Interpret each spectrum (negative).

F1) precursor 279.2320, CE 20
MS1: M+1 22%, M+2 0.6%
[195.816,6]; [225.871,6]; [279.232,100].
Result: Tentative composition C18H31O2-. This scan alone may not settle the call. RT 2.7 min.

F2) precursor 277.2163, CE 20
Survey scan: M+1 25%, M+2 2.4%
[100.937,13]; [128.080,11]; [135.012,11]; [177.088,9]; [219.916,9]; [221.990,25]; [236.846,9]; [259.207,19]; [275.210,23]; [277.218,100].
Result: Composition C18H29O2-; not identified further. This scan alone may not settle the call. RT 2.4 min.

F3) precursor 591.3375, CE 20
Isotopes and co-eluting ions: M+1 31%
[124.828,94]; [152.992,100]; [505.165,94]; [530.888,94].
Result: Tentative composition C29H51O12-. This scan alone may not settle the call. Some main peaks are unassigned, so the spectrum may be mixed. RT 2.0 min.

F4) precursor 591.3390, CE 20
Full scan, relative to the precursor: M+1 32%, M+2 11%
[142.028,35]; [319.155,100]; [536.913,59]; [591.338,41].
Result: Tentative composition C29H51O12-. This scan alone may not settle the call. Confidence 0.69. RT 2.0 min.
Peaks: 142.028 C6H6O4-•; 319.155 C18H23O5-; 591.338 precursor

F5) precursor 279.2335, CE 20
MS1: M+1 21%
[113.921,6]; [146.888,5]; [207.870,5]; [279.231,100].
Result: Tentative composition C18H31O2-. RT 2.7 min.

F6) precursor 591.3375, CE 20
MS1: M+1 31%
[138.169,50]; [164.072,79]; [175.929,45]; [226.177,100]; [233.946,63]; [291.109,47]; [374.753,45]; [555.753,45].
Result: Tentative composition C29H51O12-. This scan alone may not settle the call. Some main peaks are unassigned, so the spectrum may be mixed. RT 2.0 min.

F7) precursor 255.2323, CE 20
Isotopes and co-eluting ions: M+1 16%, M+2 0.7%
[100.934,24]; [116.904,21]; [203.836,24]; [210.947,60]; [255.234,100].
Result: Tentative composition C16H31O2-. RT 2.9 min.

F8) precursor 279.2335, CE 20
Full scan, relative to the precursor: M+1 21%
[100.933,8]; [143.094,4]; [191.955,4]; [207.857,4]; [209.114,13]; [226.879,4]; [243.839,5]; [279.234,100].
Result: Tentative composition C18H31O2-. RT 2.7 min.

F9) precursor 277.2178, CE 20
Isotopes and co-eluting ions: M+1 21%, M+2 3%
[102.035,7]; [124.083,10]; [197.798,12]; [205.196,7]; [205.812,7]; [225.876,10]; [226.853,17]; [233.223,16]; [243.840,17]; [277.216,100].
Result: Tentative composition C18H29O2-. This scan alone may not settle the call. RT 2.4 min.

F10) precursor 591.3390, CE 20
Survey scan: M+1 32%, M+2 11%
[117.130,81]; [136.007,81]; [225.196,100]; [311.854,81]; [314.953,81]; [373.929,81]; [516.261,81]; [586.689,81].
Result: Tentative composition C29H51O12-. This scan alone may not settle the call. Some main peaks are unassigned, so the spectrum may be mixed. RT 2.0 min.

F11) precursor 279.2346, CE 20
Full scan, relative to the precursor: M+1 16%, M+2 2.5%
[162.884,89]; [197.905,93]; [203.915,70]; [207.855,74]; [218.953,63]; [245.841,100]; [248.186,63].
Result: Composition C18H31O2-; not identified further. This scan alone may not settle the call. RT 2.7 min.

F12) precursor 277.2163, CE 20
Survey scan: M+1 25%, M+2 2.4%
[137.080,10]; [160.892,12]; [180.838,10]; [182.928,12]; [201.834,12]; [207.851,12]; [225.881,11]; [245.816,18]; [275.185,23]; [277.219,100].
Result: Composition C18H29O2-; not identified further. This scan alone may not settle the call. Some main peaks are unassigned, so the spectrum may be mixed. RT 2.4 min.

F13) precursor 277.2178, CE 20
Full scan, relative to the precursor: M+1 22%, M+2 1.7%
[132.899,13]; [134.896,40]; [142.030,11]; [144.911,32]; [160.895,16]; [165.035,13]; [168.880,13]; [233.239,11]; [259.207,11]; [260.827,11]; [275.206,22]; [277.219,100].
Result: Composition C18H29O2-; not identified further. This scan alone may not settle the call. Some main peaks are unassigned, so the spectrum may be mixed. RT 2.4 min.

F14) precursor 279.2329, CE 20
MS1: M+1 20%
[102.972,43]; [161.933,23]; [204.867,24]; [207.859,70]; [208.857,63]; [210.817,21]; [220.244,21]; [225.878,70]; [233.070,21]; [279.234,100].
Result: Tentative composition C18H31O2-. Some main peaks are unassigned, so the spectrum may be mixed. RT 2.7 min.

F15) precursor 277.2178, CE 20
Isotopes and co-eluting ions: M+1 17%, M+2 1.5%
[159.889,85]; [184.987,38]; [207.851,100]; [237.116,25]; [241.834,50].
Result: Tentative composition C18H29O2-. Some main peaks are unassigned, so the spectrum may be mixed. RT 2.4 min.

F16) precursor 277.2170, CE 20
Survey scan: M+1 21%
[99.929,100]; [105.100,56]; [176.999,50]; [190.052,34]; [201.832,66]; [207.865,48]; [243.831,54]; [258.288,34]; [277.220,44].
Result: Tentative composition C18H29O2-. This scan alone may not settle the call. Some main peaks are unassigned, so the spectrum may be mixed. RT 2.4 min.

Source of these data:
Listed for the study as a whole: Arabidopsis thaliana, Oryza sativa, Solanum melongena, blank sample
Mass spectrometer: Waters XEVO-G2QTOF
Project: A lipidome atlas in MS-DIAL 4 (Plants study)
